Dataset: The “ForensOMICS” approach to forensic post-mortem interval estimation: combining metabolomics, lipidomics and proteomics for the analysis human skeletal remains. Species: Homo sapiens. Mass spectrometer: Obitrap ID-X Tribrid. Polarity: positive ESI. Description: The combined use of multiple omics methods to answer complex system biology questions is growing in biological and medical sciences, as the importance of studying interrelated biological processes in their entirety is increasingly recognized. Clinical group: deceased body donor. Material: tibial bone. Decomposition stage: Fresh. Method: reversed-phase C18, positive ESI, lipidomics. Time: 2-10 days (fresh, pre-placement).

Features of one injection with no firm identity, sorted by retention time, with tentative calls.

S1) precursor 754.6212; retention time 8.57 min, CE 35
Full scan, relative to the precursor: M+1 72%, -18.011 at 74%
85.101	37
89.060	50
95.086	98	C7H11+
97.101	205	C7H13+
107.086	35
109.101	76	C8H13+
121.101	62	C9H13+
123.117	43	C9H15+
125.096	200	C8H13O+
135.117	58	C10H15+
147.117	46	C11H15+
147.930	35
152.011	50
152.018	39
153.091	48	C9H13O2+
161.132	44	C12H17+
171.102	98	C9H15O3+
189.112	203	C9H17O4+
227.128	999	C12H19O4+
237.222	62	C16H29O+
262.228	45
350.983	48
369.354	88
424.962	47
428.035	48
455.338	243	C26H47O6+
463.343	180
481.354	820	C28H49O6+
483.369	352	C28H51O6+
491.373	101
509.386	172
531.125	49
549.489	540	C35H65O4+
577.518	150	C37H69O4+
592.033	59
719.584	678	C44H79O7+ (H2O + NH3 lost)
Annotation: Tentative composition C44H84NO8+.

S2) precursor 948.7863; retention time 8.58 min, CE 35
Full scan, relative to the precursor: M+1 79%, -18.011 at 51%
95.086	499	C7H11+
97.101	290	C7H13+
105.070	186	C8H9+
107.086	254	C8H11+
109.101	527	C8H13+
117.091	174	C6H13O2+
119.085	193	C9H11+
121.101	354	C9H13+
133.086	999
135.117	329	C10H15+
173.132	187	C13H17+
177.113	340
243.211	209	C18H27+
252.815	170
277.217	480	C18H29O2+
293.212	191	C18H29O3+
339.290	438	C21H39O3+
491.376	223	C33H49NO2+•
493.390	445	C30H53O5+
531.406	348	C33H55O5+
533.420	508	C33H57O5+
575.506	359
589.484	324	C37H65O5+
597.489	286
601.519	994	C39H69O4+
603.530	331
613.484	571
615.499	697	C39H67O5+
617.511	421
619.527	199
629.476	197
631.490	394
835.983	213
879.743	940
895.737	242	C57H99O7+ (2 H2O + NH3 lost)
931.694	220
Annotation: Tentative composition C57H106NO9+. (p = 0.69)

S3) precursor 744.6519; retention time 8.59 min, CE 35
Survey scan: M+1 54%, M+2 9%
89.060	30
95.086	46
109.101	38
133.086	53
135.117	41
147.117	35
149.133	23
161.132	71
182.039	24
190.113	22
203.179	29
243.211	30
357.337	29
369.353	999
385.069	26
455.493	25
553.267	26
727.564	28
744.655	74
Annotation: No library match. Formula candidates: C47H86NO5+, score 0.84. Top candidate: [M+NH4]+ of C47H82O5. If C47H86NO5+: assigned ions: 369.353 C27H45+, 161.132 C12H17+, 135.117 C10H15+, 95.086 C7H11+.

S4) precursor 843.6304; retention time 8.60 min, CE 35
89.060	391
89.062	56
117.091	68	C6H13O2+
125.869	69
133.086	355
138.839	73
170.198	70
176.182	85
177.112	179
244.133	77
454.208	87
587.389	104
682.515	224	C41H71NaO6+•
745.330	98
766.613	126	C49H82O6+•
783.612	232	C47H84NaO7+ (C2H4O2 lost)
811.612	126
843.632	999	precursor
Annotation: Tentative composition C49H88NaO9+. The spectrum may be mixed.

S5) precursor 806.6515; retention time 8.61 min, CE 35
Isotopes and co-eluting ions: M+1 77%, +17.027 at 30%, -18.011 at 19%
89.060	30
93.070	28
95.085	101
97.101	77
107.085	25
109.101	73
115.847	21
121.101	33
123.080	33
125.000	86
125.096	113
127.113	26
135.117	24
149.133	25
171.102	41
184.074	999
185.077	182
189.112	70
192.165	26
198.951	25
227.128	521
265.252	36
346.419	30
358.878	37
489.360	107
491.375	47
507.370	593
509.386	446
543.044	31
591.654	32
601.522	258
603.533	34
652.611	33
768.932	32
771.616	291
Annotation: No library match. No confident formula. Fragments with one fitting formula: 125.096 C8H13O+, 109.101 C8H13+, 97.101 C7H13+, 95.085 C7H11+.

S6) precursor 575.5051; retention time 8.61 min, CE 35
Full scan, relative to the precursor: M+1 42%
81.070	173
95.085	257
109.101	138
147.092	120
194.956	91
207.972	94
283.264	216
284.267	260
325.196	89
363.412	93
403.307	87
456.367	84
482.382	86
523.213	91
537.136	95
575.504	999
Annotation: Tentative composition C37H67O4+. A better scan would help confirm this.

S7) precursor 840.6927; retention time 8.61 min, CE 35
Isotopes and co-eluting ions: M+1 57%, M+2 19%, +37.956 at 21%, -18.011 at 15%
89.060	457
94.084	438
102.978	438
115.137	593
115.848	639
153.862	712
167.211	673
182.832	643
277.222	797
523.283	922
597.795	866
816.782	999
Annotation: Tentative composition C48H95N3O6P+. Another ion of the same compound would help confirm this. Much of the strong signal is not assigned to this ion.

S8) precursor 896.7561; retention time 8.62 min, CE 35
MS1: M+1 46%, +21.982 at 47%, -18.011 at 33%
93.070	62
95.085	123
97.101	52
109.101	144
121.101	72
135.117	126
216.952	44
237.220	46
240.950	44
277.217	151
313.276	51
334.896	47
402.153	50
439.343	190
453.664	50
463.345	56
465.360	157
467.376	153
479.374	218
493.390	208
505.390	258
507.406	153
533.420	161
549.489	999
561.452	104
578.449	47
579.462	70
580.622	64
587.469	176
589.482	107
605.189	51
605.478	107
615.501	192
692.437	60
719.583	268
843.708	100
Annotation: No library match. No confident formula. Fragments with one fitting formula: 135.117 C10H15+, 121.101 C9H13+, 109.101 C8H13+, 97.101 C7H13+, 95.085 C7H11+, 93.070 C7H9+.
